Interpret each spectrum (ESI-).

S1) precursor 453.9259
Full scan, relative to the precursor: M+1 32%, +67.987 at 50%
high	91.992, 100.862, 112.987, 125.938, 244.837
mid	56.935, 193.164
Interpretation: Likely inorganic or metal-containing ion. Estimated probability 0.65. RT = 11.7 min CE 53.

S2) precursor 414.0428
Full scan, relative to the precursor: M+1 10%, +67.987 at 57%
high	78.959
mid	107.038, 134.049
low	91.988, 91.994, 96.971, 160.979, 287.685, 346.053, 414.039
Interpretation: Likely adenosine 5'-monophosphate, Nc1ncnc2c1ncn2C1OC(COP(=O)(O)O)C(O)C1O (C10H14N5O7P, [M-H+HCOONa]-). Class: Purine nucleotides. This ion alone may not settle the call. Estimated probability 0.74. RT = 11.7 min CE 53.
Peak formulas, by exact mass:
- m/z 78.959 O3P- metaphosphate
- m/z 96.971 H2O4P- dihydrogen phosphate
- m/z 414.039 C11H14N5NaO9P- (precursor)

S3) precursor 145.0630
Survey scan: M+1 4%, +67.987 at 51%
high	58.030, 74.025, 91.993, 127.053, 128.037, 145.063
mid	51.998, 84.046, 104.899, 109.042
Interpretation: C5H9N2O3-; most likely C5H10N2O3 as [M-H]-. No structure assigned. RT = 11.8 min CE 53.

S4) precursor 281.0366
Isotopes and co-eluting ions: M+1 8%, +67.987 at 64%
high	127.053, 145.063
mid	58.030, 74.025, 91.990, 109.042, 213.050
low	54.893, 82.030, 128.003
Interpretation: By mass alone: 82.030 C4H4NO-, 74.025 C2H4NO2-, 58.030 C2H4NO-. RT = 11.8 min CE 53.

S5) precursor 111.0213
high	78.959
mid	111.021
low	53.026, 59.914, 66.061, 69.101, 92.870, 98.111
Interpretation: Likely inorganic or metal-containing ion. Estimated probability 0.65. RT = 11.8 min CE 53.

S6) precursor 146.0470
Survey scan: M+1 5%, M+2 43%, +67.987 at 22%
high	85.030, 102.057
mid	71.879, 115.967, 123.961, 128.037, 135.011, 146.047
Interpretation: Losses from the precursor: H2O to 128.037, CO2 to 102.057. By mass alone: 85.030 C4H5O2-. RT = 11.9 min CE 53.

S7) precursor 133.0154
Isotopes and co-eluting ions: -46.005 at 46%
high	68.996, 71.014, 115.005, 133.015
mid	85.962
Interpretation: Tentative composition C5HN4O-. A better scan would help confirm this. RT = 11.9 min CE 53.

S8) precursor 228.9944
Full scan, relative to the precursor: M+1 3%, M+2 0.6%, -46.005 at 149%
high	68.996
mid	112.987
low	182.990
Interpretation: Tentative composition C4H3F6O4-. Estimated probability 0.84. RT = 12.0 min CE 53.
Peak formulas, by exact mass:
- m/z 68.996 CF3-
- m/z 182.990 C3HF6O2- (loss of CH2O2)

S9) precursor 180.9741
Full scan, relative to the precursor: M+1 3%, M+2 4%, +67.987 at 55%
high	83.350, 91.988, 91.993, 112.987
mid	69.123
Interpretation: Likely inorganic or metal-containing ion. Estimated probability 0.80. RT = 12.0 min CE 53.

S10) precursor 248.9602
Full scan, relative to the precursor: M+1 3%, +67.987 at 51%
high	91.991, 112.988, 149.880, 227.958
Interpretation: Likely inorganic or metal-containing ion. Estimated probability 0.65. RT = 12.0 min CE 53.

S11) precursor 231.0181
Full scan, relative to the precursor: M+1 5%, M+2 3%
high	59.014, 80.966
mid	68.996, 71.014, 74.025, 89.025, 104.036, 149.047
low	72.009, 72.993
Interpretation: Tentative formulas, best first: C5H11O8S- (score 0.80, explains 52%). The first would be C5H12O8S as [M-H]-. Assuming C5H11O8S-: main product ions: 89.025 C3H5O3-, 80.966 HO3S-, 71.014 C3H3O2-, 59.014 C2H3O2-. RT = 12.0 min CE 53.

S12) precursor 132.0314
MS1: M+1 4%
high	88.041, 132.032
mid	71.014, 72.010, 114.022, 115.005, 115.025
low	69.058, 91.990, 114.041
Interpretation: Losses from the precursor: NH3 to 115.005, CO2 to 88.041. By mass alone: 72.010 C2H2NO2-, 71.014 C3H3O2-. RT = 12.0 min CE 53.

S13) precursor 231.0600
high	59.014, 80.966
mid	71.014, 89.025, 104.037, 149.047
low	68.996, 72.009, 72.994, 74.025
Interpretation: By mass alone: 149.047 C6H5N4O-, 74.025 C2H4NO2-, 71.014 C3H3O2-, 59.014 C2H3O2-. The spectrum may be mixed. RT = 12.0 min CE 53.

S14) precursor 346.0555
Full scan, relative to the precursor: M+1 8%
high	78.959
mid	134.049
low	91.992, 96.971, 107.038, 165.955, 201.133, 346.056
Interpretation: Likely adenosine 5'-monophosphate, Nc1ncnc2c1ncn2C1OC(COP(=O)(O)O)C(O)C1O (C10H14N5O7P, [M-H]-). Class: Purine nucleotides. Estimated probability 0.84. RT = 12.1 min CE 53.
Possible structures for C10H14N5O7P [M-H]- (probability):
- adenosine 5'-monophosphate, Nc1ncnc2c1ncn2C1OC(COP(=O)(O)O)C(O)C1O (0.84)
- not listed (0.16)
Peak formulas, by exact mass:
- m/z 78.959 O3P- metaphosphate
- m/z 346.056 C10H13N5O7P- (precursor)

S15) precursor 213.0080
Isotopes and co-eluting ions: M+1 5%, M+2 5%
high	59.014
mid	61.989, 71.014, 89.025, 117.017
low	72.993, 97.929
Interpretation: By mass alone: 89.025 C3H5O3-, 72.993 C2HO3-, 71.014 C3H3O2-, 59.014 C2H3O2-. Tentative formulas, best first: C5H9O7S- (score 0.30, explains 68%). RT = 12.1 min CE 53.

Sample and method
Source: Mus musculus
Instrument: Thermo Q Exactive Orbitrap
This injection: material: duodenum intestinal content; dose: 3 µg per mouse; time: 4 h after injection; treatment: intracerebroventricular leptin; treatment group: Leptin; chromatography: HILIC; Merck SeQuant ZIC-HILIC (150 x 2.1 mm, 5 µm)
Dataset: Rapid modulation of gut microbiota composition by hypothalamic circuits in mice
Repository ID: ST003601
